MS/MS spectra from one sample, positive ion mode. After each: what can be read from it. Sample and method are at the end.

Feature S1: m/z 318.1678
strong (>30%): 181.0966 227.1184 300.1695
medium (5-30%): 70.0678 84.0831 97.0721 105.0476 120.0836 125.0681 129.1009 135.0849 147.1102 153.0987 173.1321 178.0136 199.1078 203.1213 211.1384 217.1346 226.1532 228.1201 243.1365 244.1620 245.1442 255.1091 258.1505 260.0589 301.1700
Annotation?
Ion formula probably C18H24NO4+. A better scan would help confirm this. Some main peaks are unassigned, so the spectrum may be mixed. Retention time: 116 s.

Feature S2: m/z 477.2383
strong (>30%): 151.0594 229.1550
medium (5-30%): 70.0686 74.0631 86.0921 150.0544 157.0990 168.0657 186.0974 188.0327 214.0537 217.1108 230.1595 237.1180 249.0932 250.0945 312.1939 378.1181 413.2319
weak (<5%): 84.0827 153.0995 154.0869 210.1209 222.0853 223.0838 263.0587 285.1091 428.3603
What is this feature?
Ion C20H37N4O7S+, likely [M+H]+ of C20H36N4O7S; structure open. Confidence 0.80. Retention time: 117 s.
Annotated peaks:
150.0544: C8H8NO2+
157.0990: C7H13N2O2+
168.0657: C8H10NO3+
214.0537: C9H12NO3S+
229.1550: C11H21N2O3+
263.0587: C10H15O6S+

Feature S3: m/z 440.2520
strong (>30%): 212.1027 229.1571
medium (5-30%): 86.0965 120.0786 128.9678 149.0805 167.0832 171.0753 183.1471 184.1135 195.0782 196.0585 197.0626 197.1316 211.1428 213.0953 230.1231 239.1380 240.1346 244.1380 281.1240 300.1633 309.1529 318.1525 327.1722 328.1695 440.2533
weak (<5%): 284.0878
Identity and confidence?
Ion C20H34N5O6+, likely [M+H]+ of C20H33N5O6; structure open. A better scan would help confirm this. Confidence 0.91. Retention time: 119 s.
Ranked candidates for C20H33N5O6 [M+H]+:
CCC(C)C(N)C(=O)N1CCCC1C(=O)NC(CC(N)=O)C(=O)N1CCCC1C(=O)O (in silico): 0.06
CC(C)CC(N)C(=O)N1CCCC1C(=O)NC(CC(N)=O)C(=O)N1CCCC1C(=O)O (in silico): 0.05
not listed: 0.89
Annotated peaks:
86.0965: C5H12N+
167.0832: C8H11N2O2+
171.0753: C7H11N2O3+
184.1135: C13H14N+
197.1316: C15H17+
211.1428: C11H19N2O2+
212.1027: C9H14N3O3+
230.1231: C8H16N5O3+
239.1380: C12H19N2O3+
240.1346: C11H18N3O3+
244.1380: C9H18N5O3+
281.1240: C12H17N4O4+
284.0878: C11H14N3O6+
300.1633: C12H22N5O4+
309.1529: C14H21N4O4+
327.1722: C19H23N2O3+
440.2533: C20H34N5O6+ (precursor)

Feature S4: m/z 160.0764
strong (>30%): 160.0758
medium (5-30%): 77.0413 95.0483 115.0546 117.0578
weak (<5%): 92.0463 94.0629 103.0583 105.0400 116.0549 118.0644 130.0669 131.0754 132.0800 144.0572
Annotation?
Ion C10H10NO+, likely [M+H]+ of C10H9NO; structure open. A better scan would help confirm this. Confidence 0.90. Retention time: 119 s.
Ranked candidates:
Hydroxymethylquinoline, Cc1cc(O)c2ccccc2n1 as [M+H]+: 0.40
Echinopsine, C[n+]1ccc(O)c2ccccc21 as [M+H]+: 0.09
not listed: 0.51
Annotated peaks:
95.0483: C6H7O+
115.0546: C9H7+
118.0644: C8H8N+
130.0669: C9H8N+
132.0800: C9H10N+
160.0758: C10H10NO+ (precursor)

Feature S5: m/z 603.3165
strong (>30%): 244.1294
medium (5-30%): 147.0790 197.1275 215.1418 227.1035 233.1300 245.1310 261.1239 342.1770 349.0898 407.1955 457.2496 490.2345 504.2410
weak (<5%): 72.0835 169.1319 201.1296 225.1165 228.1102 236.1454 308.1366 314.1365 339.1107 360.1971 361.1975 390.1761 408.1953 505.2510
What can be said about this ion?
Ion formula probably C29H43N6O8+. Confidence 0.58. Retention time: 119 s.
Ranked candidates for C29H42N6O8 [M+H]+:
CC(C)C(N)C(=O)N1CCCC1C(=O)NC(Cc1ccc(O)cc1)C(=O)N1CCCC1C(=O)NC(CCC(N)=O)C(=O)O: 0.31
not listed: 0.69
Annotated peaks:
197.1275: C10H17N2O2+
201.1296: C14H17O+
215.1418: C15H19O+
236.1454: C17H18N+
244.1294: C10H18N3O4+
261.1239: C14H17N2O3+
342.1770: C14H24N5O5+
360.1971: C24H26NO2+
390.1761: C18H24N5O5+
504.2410: C24H34N5O7+

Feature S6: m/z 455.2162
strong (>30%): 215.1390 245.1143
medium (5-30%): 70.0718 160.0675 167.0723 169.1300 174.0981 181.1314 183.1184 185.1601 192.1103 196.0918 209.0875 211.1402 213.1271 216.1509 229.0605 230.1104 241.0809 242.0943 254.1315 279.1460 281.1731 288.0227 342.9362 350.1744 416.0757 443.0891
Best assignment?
Ion C20H31N4O8+, likely [M+H]+ of C20H30N4O8; structure open. A better scan would help confirm this. Confidence 0.88. Retention time: 119 s.
Ranked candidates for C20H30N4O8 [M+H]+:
CC(C)C(NC(=O)C1CCCN1C(=O)C(CCC(=O)O)NC(=O)C1CCC(=O)N1)C(=O)O (in silico): 0.18
not listed: 0.82
Annotated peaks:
183.1184: C14H15+
196.0918: C5H14N3O5+
209.0875: C5H13N4O5+
211.1402: C6H19N4O4+
213.1271: C15H17O+
215.1390: C10H19N2O3+
229.0605: C12H9N2O3+
241.0809: C10H13N2O5+
350.1744: C17H24N3O5+

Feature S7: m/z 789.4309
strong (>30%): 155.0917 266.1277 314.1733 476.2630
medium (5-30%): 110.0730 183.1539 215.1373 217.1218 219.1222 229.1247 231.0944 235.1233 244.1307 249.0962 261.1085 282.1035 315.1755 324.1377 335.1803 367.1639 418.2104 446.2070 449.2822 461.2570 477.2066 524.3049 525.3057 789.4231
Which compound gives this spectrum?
Ion C36H57N10O10+, likely [M+H]+ of C36H56N10O10; structure open. A better scan would help confirm this. Confidence 0.74. Retention time: 121 s.
Annotated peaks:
155.0917: C6H11N4O+
789.4231: C36H57N10O10+ (precursor)

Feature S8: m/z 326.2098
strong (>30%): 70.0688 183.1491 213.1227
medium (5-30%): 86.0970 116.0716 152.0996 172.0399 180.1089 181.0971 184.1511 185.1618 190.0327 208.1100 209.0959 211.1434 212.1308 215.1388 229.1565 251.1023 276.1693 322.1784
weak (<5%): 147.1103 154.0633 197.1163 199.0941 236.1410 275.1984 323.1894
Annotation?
Ion formula probably C16H28N3O4+. Confidence 0.58. Retention time: 122 s.
Ranked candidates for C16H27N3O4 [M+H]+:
Ile-Pro-Pro, CCC(C)C(N)C(=O)N1CCCC1C(=O)N1CCCC1C(=O)O: 0.31
Leu-Pro-Pro, CC(C)CC(N)C(=O)N1CCCC1C(=O)N1CCCC1C(=O)O: 0.12
Pro-Ile-Pro, CCC(C)C(NC(=O)C1CCCN1)C(=O)N1CCCC1C(=O)O: 0.06
Pro-Leu-Pro, CC(C)CC(NC(=O)C1CCCN1)C(=O)N1CCCC1C(=O)O: 0.05
not listed: 0.46
Annotated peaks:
86.0970: C5H12N+
116.0716: C5H10NO2+
154.0633: C11H8N+
172.0399: C10H6NO2+
181.0971: C9H13N2O2+
183.1491: C10H19N2O+
197.1163: C11H17O3+
211.1434: C11H19N2O2+
213.1227: C10H17N2O3+
215.1388: C10H19N2O3+
229.1565: C11H21N2O3+
236.1410: C12H18N3O2+
276.1693: C15H22N3O2+

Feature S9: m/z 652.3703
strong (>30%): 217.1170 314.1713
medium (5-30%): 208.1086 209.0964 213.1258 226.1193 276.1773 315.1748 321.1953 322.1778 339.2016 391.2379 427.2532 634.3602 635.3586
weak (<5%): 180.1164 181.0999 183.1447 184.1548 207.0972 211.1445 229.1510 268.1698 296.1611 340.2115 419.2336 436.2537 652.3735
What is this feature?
Ion C30H50N7O9+, likely [M+H]+ of C30H49N7O9; structure open. Class: Polypeptides. Confidence 0.90. Retention time: 123 s.
Ranked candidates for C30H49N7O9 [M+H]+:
CC(C)CC(NC(=O)C1CCCN1C(=O)C(N)CCC(N)=O)C(=O)N1CCCC1C(=O)N1CCCC1C(=O)NC(C(=O)O)C(C)O (in silico): 0.13
not listed: 0.87
Annotated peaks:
181.0999: C14H13+
208.1086: C10H14N3O2+
209.0964: C15H13O+
211.1445: C11H19N2O2+
226.1193: C10H16N3O3+
391.2379: C20H31N4O4+
634.3602: C30H48N7O8+
652.3735: C30H50N7O9+ (precursor)

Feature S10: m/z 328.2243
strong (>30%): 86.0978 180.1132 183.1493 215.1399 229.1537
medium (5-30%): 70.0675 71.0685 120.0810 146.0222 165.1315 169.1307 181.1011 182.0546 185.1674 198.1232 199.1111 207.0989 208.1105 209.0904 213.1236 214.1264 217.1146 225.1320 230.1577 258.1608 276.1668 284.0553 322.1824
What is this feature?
Ion formula probably C16H30N3O4+. Confidence 0.80. Retention time: 125 s.
Ranked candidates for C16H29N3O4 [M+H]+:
CCC(C)C(NC(=O)C1CCCN1C(=O)C(N)C(C)C)C(=O)O: 0.14
Ile-Pro-Val, CCC(C)C(N)C(=O)N1CCCC1C(=O)NC(C(=O)O)C(C)C: 0.14
Diprotin B, CC(C)CC(NC(=O)C1CCCN1C(=O)C(N)C(C)C)C(=O)O: 0.09
Leu-Pro-Val, CC(C)CC(N)C(=O)N1CCCC1C(=O)NC(C(=O)O)C(C)C: 0.05
not listed: 0.58
Annotated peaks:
86.0978: C5H12N+
120.0810: C8H10N+
180.1132: C9H14N3O+
181.1011: C14H13+
183.1493: C10H19N2O+
198.1232: C9H16N3O2+
199.1111: C14H15O+
213.1236: C10H17N2O3+
215.1399: C10H19N2O3+
229.1537: C11H21N2O3+
258.1608: C15H20N3O+

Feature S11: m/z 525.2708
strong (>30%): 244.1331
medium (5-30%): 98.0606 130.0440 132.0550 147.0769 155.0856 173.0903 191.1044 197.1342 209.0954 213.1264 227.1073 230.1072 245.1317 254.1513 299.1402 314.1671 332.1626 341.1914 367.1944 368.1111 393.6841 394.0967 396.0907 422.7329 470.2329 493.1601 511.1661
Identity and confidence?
Ion C23H37N6O8+, likely [M+H]+ of C23H36N6O8; structure open. A better scan would help confirm this. Confidence 0.80. Retention time: 131 s.
Annotated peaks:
98.0606: C5H8NO+
132.0550: C7H6N3+
147.0769: C5H11N2O3+
155.0856: C12H11+
209.0954: C15H13O+
213.1264: C15H17O+
244.1331: C15H18NO2+
245.1317: C19H17+
368.1111: C15H18N3O8+

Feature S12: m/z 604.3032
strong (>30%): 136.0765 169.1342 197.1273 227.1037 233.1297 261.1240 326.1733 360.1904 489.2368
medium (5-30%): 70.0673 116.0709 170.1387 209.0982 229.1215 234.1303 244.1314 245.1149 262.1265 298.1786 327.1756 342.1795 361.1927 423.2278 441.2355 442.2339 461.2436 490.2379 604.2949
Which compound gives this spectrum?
Likely beta-casochemotide-1, CC(C)C(NC(=O)C1CCCN1C(=O)C(N)Cc1ccc(O)cc1)C(=O)NC(CCC(=O)O)C(=O)N1CCCC1C(=O)O or a close isomer (C29H41N5O9, [M+H]+). Confidence 0.73. Retention time: 133 s.
Ranked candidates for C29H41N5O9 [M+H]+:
beta-casochemotide-1, CC(C)C(NC(=O)C1CCCN1C(=O)C(N)Cc1ccc(O)cc1)C(=O)NC(CCC(=O)O)C(=O)N1CCCC1C(=O)O: 0.73
not listed: 0.27
Annotated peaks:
116.0709: C5H10NO2+
136.0765: C8H10NO+
169.1342: C9H17N2O+
197.1273: C10H17N2O2+
209.0982: C15H13O+
227.1037: C10H15N2O4+
229.1215: C15H17O2+
261.1240: C14H17N2O3+
489.2368: C24H33N4O7+
604.2949: C29H42N5O9+ (precursor)

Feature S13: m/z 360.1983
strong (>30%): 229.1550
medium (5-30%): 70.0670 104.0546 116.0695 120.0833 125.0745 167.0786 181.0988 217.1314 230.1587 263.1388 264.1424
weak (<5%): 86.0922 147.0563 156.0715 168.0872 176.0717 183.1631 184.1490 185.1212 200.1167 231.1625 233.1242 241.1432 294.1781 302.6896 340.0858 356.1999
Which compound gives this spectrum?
Ion formula probably C16H30N3O4S+. A better scan would help confirm this. Confidence 0.60. Retention time: 133 s.
Ranked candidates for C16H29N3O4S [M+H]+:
Met-Pro-Ile, CCC(C)C(NC(=O)C1CCCN1C(=O)C(N)CCSC)C(=O)O: 0.12
CSCCC(N)C(=O)N1CCC(C(=O)NC(C(=O)O)C(C)C)CC1: 0.08
Met-Pro-Leu, CSCCC(N)C(=O)N1CCCC1C(=O)NC(CC(C)C)C(=O)O: 0.06
not listed: 0.74
Annotated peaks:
104.0546: C4H10NS+
116.0695: C5H10NO2+
120.0833: C5H14NS+
229.1550: C11H21N2O3+
241.1432: C13H21O4+
263.1388: C14H19N2O3+

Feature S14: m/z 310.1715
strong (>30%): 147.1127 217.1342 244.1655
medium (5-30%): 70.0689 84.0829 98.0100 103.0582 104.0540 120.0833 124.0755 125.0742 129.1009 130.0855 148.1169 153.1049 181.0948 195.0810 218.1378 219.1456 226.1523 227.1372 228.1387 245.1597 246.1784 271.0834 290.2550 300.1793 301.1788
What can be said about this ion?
Ion formula probably C19H21FN3+. A better scan would help confirm this. Some main peaks are unassigned, so the spectrum may be mixed. Retention time: 135 s.

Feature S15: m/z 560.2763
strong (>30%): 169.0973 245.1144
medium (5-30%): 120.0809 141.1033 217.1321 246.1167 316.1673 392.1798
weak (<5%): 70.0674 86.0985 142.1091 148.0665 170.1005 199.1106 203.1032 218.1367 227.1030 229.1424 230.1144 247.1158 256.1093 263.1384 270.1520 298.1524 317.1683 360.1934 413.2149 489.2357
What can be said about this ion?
Likely CC(N)C(=O)N1CCCC1C(=O)NC(Cc1ccccc1)C(=O)N1CCCC1C(=O)NC(CCC(=O)O)C(=O)O or a close isomer (C27H37N5O8, [M+H]+). Class: Polypeptides. Confidence 0.78. Retention time: 139 s.
Ranked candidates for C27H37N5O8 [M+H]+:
CC(N)C(=O)N1CCCC1C(=O)NC(Cc1ccccc1)C(=O)N1CCCC1C(=O)NC(CCC(=O)O)C(=O)O: 0.78
not listed: 0.22
Annotated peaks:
120.0809: C8H10N+
141.1033: C7H13N2O+
169.0973: C8H13N2O2+

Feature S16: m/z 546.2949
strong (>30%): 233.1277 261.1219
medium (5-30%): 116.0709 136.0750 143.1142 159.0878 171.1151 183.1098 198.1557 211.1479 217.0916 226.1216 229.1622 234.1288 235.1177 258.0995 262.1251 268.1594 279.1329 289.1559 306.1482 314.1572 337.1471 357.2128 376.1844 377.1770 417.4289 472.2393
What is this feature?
[M+H]+ of C27H39N5O7; a weak lead is CC(N)C(=O)NC(C(=O)N1CCCC1C(=O)NC(Cc1ccc(O)cc1)C(=O)N1CCCC1C(=O)O)C(C)C or something close to it. Class: Polypeptides. A better scan would help confirm this. Confidence 0.52. Retention time: 139 s.
Ranked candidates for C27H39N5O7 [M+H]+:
CC(N)C(=O)NC(C(=O)N1CCCC1C(=O)NC(Cc1ccc(O)cc1)C(=O)N1CCCC1C(=O)O)C(C)C: 0.52
not listed: 0.48
Annotated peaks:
116.0709: C5H10NO2+
136.0750: C8H10NO+
159.0878: C5H11N4O2+
171.1151: C13H15+
183.1098: C4H15N4O4+
211.1479: C16H19+
217.0916: C7H13N4O4+
226.1216: C15H16NO+
233.1277: C13H17N2O2+
268.1594: C8H22N5O5+
314.1572: C15H24NO6+
357.2128: C16H29N4O5+
377.1770: C24H25O4+

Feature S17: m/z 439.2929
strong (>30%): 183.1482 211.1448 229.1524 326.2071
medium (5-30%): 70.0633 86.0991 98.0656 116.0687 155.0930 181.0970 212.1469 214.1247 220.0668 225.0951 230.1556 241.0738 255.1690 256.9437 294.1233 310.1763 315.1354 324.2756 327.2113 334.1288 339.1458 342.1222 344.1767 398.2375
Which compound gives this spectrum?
Ion formula probably C22H39N4O5+. Confidence 0.58. Retention time: 140 s.
Ranked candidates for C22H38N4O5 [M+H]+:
CC(C)CC(N)C(=O)N1CCCC1C(=O)N1CCCC1C(=O)NC(CC(C)C)C(=O)O: 0.06
CCC(C)C(N)C(=O)N1CCCC1C(=O)N1CCCC1C(=O)NC(C(=O)O)C(C)CC (in silico): 0.04
not listed: 0.90
Annotated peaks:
70.0633: C4H8N+
155.0930: C6H11N4O+
181.0970: C9H13N2O2+
183.1482: C10H19N2O+
211.1448: C11H19N2O2+
214.1247: C14H16NO+
229.1524: C11H21N2O3+
310.1763: C15H24N3O4+
326.2071: C16H28N3O4+

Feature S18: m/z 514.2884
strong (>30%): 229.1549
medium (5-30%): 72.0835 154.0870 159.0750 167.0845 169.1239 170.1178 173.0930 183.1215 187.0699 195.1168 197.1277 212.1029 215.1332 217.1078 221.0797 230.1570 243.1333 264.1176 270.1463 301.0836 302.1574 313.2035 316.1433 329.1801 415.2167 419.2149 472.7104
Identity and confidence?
Ion C23H40N5O8+, likely [M+H]+ of C23H39N5O8; structure open. A better scan would help confirm this. Confidence 0.88. Retention time: 140 s.
Annotated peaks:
154.0870: C8H12NO2+
167.0845: C13H11+
169.1239: C10H17O2+
170.1178: C9H16NO2+
173.0930: C7H13N2O3+
195.1168: C15H15+
197.1277: C10H17N2O2+
212.1029: C9H14N3O3+
229.1549: C11H21N2O3+
243.1333: C11H19N2O4+
264.1176: C9H18N3O6+
316.1433: C8H22N5O8+
329.1801: C14H25N4O5+
415.2167: C18H31N4O7+

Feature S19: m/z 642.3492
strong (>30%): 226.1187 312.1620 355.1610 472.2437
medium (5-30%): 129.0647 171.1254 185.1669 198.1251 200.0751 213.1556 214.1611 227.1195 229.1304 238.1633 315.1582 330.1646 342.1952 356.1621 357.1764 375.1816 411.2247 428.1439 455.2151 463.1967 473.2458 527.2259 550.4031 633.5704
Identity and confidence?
Ion formula probably C28H48N7O10+. A better scan would help confirm this. Confidence 0.74. Retention time: 141 s.
Annotated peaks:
129.0647: C5H9N2O2+
185.1669: C10H21N2O+
214.1611: C15H20N+
226.1187: C10H16N3O3+
229.1304: C9H17N4O3+
428.1439: C16H22N5O9+

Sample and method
Species: Pseudomonas aeruginosa
Instrument: microTOF LC
Extract: ethyl acetate/methanol
Genotype: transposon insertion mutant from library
Strain: PA14
Dataset: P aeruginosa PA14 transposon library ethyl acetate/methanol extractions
Tags: proteomics
MassIVE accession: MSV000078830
